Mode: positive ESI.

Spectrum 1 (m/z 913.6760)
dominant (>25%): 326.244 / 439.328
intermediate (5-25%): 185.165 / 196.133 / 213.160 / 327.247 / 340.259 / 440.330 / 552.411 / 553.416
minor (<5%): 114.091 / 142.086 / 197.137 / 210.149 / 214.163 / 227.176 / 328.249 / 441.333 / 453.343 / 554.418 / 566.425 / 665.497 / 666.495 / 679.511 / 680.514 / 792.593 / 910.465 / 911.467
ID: Ion C50H89N8O7+, likely [M+H]+ of C50H88N8O7; structure open. A better scan would help confirm this. Estimated probability 0.73. Elutes at 564 s.
Annotated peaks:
185.165 C10H21N2O+
196.133 C11H18NO2+
213.160 C11H21N2O2+
Possible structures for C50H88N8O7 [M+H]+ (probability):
10% CC(C)C(NC(=O)C(C(C)C)N(C)C)C(=O)N(C)C(C(=O)N(C)C(C(=O)N(C)C(C(=O)N(C)C(C(=O)N(C)C(C(=O)NCCc1ccccc1)C(C)C)C(C)C)C(C)C)C(C)C)C(C)C (in silico)
5% CNC(CC(C)C)C(=O)N(C)C(C(=O)NC(C(=O)N(C)C(C(=O)N(C)C(C(=O)N(C)C(C(=O)N(C)C(C(=O)NCCc1ccccc1)C(C)C)C(C)C)C(C)C)C(C)C)C(C)C)C(C)C
85% something else

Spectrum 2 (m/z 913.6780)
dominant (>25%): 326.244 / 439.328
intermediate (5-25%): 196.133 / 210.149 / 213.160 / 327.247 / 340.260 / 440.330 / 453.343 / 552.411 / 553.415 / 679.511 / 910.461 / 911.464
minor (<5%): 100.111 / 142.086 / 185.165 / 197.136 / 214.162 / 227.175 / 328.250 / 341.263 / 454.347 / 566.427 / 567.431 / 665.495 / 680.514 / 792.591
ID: Ion C50H89N8O7+, likely [M+H]+ of C50H88N8O7; structure open. A better scan would help confirm this. Estimated probability 0.73. Elutes at 561 s.
Annotated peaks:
185.165 C10H21N2O+
196.133 C11H18NO2+
210.149 C12H20NO2+
213.160 C11H21N2O2+
Possible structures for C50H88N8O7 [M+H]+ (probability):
10% CC(C)C(NC(=O)C(C(C)C)N(C)C)C(=O)N(C)C(C(=O)N(C)C(C(=O)N(C)C(C(=O)N(C)C(C(=O)N(C)C(C(=O)NCCc1ccccc1)C(C)C)C(C)C)C(C)C)C(C)C)C(C)C (in silico)
5% CNC(CC(C)C)C(=O)N(C)C(C(=O)NC(C(=O)N(C)C(C(=O)N(C)C(C(=O)N(C)C(C(=O)N(C)C(C(=O)NCCc1ccccc1)C(C)C)C(C)C)C(C)C)C(C)C)C(C)C)C(C)C
85% something else

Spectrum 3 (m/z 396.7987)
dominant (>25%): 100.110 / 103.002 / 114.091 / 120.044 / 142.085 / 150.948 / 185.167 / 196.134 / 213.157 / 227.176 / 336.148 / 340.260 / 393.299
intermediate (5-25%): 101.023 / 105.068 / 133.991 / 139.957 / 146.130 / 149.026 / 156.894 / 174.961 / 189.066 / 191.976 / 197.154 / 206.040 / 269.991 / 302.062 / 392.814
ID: Small ions: 146.130 C6H16N3O+, 100.110 C6H14N+. Elutes at 555 s.

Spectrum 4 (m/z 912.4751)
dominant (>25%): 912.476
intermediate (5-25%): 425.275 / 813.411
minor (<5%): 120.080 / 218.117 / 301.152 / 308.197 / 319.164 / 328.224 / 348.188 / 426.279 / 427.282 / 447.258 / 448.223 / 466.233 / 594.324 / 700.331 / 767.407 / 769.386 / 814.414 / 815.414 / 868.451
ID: Ion C47H67N7NaO10+, likely [M+Na]+ of C47H67N7O10; structure open. Likely class: Peptidomimetics. Another ion of the same compound would help confirm this. Estimated probability 0.79. Elutes at 529 s.
Annotated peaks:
218.117 C13H16NO2+
912.476 C47H67N7NaO10+ (precursor)

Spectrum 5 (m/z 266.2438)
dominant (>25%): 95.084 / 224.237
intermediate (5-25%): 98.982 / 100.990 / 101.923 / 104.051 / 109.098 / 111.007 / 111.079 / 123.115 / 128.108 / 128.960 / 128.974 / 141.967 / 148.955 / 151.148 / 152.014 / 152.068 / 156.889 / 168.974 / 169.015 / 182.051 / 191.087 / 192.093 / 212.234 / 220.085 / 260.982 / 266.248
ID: Composition C17H32NO+; not identified further. A better scan would help confirm this. Estimated probability 0.95. Elutes at 621 s.
Annotated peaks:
95.084 C7H11+
111.079 C7H11O+
123.115 C9H15+
128.108 C7H14NO+
151.148 C11H19+
212.234 C14H30N+ (C3H2O lost)
224.237 C15H30N+ (C2H2O lost)
266.248 C17H32NO+ (precursor)

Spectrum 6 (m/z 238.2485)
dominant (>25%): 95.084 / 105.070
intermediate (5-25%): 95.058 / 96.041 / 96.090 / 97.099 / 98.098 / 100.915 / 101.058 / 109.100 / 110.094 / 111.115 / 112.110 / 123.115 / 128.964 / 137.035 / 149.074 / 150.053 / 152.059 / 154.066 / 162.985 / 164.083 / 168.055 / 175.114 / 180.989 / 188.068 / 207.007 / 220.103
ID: Small ions: 112.110 C7H14N+, 111.115 C8H15+, 97.099 C7H13+. Elutes at 541 s.

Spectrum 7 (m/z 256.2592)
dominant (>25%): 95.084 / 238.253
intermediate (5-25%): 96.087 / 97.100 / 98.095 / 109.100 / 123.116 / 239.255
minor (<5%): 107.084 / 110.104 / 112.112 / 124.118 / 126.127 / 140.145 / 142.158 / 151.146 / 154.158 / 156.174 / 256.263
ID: Tentative composition C16H34NO+. Another ion of the same compound would help confirm this. Estimated probability 0.65. Elutes at 540 s.
Annotated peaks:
95.084 C7H11+
97.100 C7H13+
98.095 C6H12N+
109.100 C8H13+
123.116 C9H15+
238.253 C16H32N+ (H2O lost)
256.263 C16H34NO+ (precursor)

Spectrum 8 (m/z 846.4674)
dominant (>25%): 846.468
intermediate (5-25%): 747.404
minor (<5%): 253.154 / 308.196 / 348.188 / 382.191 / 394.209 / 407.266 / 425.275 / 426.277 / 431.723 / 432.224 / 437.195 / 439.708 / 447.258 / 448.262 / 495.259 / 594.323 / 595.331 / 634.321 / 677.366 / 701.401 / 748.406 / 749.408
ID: Ion C45H64N7O9+, likely [M+H]+ of C45H63N7O9; structure open. A better scan would help confirm this. Estimated probability 0.83. Elutes at 570 s.
Annotated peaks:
253.154 C13H21N2O3+
747.404 C40H55N6O8+ (C5H9NO lost)
846.468 C45H64N7O9+ (precursor)
Possible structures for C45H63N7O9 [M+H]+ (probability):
13% Xentrivalpeptide O, CCC1NC(=O)C(C(C)C)NC(=O)C2CCCN2C(=O)C(Cc2ccccc2)NC(=O)C(NC(=O)C(NC(=O)Cc2ccccc2)C(C)C)C(C)OC(=O)C(C(C)C)NC1=O
87% something else

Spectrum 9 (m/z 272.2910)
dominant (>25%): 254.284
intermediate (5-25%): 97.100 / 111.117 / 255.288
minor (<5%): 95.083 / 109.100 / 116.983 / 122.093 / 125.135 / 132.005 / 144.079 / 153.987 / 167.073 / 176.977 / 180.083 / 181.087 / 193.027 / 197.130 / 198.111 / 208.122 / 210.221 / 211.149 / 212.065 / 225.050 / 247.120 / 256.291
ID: Ion C17H38NO+, likely [M+H]+ of C17H37NO; structure open. A better scan would help confirm this. Estimated probability 0.71. Elutes at 604 s.
Annotated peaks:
97.100 C7H13+
111.117 C8H15+
254.284 C17H36N+ (H2O lost)

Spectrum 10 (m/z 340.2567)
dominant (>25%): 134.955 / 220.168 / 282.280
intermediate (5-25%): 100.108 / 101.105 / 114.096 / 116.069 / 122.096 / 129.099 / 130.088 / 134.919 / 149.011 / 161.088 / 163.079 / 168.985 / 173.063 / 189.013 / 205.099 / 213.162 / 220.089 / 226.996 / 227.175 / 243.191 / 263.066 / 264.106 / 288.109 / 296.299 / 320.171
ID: Small ions: 122.096 C8H12N+, 116.069 C5H10NO2+, 101.105 C5H13N2+. Elutes at 560 s.

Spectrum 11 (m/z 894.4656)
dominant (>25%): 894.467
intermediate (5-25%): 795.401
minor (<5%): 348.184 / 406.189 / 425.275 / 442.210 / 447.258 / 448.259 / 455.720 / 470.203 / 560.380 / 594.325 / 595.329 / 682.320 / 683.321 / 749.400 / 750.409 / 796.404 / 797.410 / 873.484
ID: Ion C47H65N7NaO9+, likely [M+Na]+ of C47H65N7O9; structure open. Estimated probability 0.75. Elutes at 579 s.

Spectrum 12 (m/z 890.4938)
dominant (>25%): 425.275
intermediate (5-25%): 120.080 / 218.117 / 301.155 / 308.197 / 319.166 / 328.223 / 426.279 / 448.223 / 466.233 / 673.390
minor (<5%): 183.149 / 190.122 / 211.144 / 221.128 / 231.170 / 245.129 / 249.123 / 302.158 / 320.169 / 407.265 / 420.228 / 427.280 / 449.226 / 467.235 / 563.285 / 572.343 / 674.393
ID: Ion C47H68N7O10+, likely [M+H]+ of C47H67N7O10; structure open. Estimated probability 0.85. Elutes at 529 s.
Annotated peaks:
218.117 C13H16NO2+

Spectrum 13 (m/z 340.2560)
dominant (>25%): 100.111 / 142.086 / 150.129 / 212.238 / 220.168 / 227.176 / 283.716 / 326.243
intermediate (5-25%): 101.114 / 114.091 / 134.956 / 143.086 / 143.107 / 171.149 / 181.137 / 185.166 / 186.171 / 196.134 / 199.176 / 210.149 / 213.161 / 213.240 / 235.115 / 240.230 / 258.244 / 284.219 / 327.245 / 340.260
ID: Small ions: 150.129 C10H16N+, 100.111 C6H14N+. Candidate ion formulas, none certain: C18H34N3O3+, score 0.33. Elutes at 528 s.

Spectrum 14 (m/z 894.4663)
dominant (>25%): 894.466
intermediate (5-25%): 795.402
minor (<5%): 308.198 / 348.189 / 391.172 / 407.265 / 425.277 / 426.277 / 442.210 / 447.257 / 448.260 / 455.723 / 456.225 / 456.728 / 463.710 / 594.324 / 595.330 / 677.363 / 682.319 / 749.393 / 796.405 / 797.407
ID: Ion C47H65N7NaO9+, likely [M+Na]+ of C47H65N7O9; structure open. Estimated probability 0.77. Elutes at 583 s.

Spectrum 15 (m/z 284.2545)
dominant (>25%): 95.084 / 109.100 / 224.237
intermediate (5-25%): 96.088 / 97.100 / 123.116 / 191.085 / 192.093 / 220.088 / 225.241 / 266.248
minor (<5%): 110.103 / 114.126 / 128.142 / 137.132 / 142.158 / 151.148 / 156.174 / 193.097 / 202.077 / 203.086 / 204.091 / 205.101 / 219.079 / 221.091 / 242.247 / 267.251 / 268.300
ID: Tentative composition C17H34NO2+. A better scan would help confirm this. Estimated probability 0.89. Elutes at 620 s.
Annotated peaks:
95.084 C7H11+
97.100 C7H13+
109.100 C8H13+
123.116 C9H15+
224.237 C15H30N+ (C2H4O2 lost)
266.248 C17H32NO+ (H2O lost)

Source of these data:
Source: Photorhabdus or Xenorhabdus
Acquired on: impact
Preparation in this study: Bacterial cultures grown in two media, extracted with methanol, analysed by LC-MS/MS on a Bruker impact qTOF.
Sample: method: Bruker impact qTOF LC-MS/MS; extract: methanol; material: bacterial culture extract
Dataset: PhotoXeno Thai screen
